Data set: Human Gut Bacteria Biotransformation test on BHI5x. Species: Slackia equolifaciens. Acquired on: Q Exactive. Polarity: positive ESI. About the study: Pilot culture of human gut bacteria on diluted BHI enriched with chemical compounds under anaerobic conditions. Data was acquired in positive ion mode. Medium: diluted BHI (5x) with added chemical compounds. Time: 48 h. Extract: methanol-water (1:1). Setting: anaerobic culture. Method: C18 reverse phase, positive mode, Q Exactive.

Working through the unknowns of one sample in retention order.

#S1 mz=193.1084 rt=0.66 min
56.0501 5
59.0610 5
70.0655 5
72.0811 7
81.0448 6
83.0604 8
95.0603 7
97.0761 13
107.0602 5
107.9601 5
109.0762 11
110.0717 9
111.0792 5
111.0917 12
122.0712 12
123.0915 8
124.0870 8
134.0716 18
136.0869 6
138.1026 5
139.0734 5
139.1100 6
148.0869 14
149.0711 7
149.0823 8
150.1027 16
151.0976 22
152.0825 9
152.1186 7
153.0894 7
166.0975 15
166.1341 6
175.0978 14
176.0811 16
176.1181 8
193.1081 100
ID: Ion formula probably C9H13N4O+. This spectrum alone may not be enough to confirm it.
Annotated peaks: 193.1081: C9H13N4O+ (precursor); 175.0978: C9H11N4+ loss of H2O; 166.0975: C8H12N3O+ loss of HCN; 153.0894: C7H11N3O+•; 152.0825: C7H10N3O+ loss of C2H3N; 151.0976: C7H11N4+ loss of C2H2O; 150.1027: C8H12N3+ loss of HNCO; 149.0823: C7H9N4+ loss of C2H4O; 149.0711: C8H9N2O+ loss of CH4N2; 148.0869: C8H10N3+ loss of CH3NO; 139.0734: C6H9N3O+•; 138.1026: C7H12N3+ loss of C2HNO; 136.0869: C7H10N3+ loss of C2H3NO; 134.0716: C7H8N3+ loss of C2H5NO; 124.0870: C6H10N3+ loss of C3H3NO; 123.0915: C7H11N2+ loss of C2H2N2O; 122.0712: C6H8N3+ loss of C3H5NO; 111.0917: C6H11N2+ loss of C3H2N2O; 110.0717: C5H8N3+ loss of C4H5NO; 109.0762: C6H9N2+ loss of C3H4N2O; 107.0602: C6H7N2+ loss of C3H6N2O; 97.0761: C5H9N2+ loss of C4H4N2O; 95.0603: C5H7N2+ loss of C4H6N2O; 83.0604: C4H7N2+; 81.0448: C4H5N2+; 72.0811: C4H10N+; 70.0655: C4H8N+; 59.0610: C2H7N2+; 56.0501: C3H6N+

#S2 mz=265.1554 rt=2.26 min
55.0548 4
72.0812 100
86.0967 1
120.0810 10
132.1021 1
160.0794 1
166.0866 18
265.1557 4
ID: Likely Valylphenylalanine, CC(C)C(N)C(=O)NC(Cc1ccccc1)C(=O)O or a close isomer (C14H20N2O3, [M+H]+). Class: Carboxylic acids and derivatives.
Structure candidates for C14H20N2O3 [M+H]+, most likely first: 77% Valylphenylalanine, CC(C)C(N)C(=O)NC(Cc1ccccc1)C(=O)O; 23% other
Annotated peaks: 265.1557: C14H21N2O3+ (precursor); 166.0866: C9H12NO2+ loss of C5H9NO; 120.0810: C8H10N+; 72.0812: C4H10N+

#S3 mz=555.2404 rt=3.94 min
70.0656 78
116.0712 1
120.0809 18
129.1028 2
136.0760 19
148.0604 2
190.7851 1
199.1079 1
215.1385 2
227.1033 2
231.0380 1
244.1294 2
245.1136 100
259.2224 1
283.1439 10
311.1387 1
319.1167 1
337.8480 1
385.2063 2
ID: Small ions: 136.0760 C8H10NO+, 120.0809 C8H10N+, 70.0656 C4H8N+. Possible markers: 136.0760 (tyrosine immonium), 120.0809 (phenylalanine immonium), 70.0656 (proline immonium).

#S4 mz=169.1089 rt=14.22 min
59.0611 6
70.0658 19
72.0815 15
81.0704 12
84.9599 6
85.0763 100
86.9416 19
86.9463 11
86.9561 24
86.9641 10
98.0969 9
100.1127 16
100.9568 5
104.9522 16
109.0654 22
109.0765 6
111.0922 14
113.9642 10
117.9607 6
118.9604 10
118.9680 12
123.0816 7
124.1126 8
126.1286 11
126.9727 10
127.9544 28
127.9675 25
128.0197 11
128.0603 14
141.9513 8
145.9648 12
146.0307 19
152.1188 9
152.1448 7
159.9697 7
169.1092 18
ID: Ion formula probably C7H13N4O+. This spectrum alone may not be enough to confirm it.
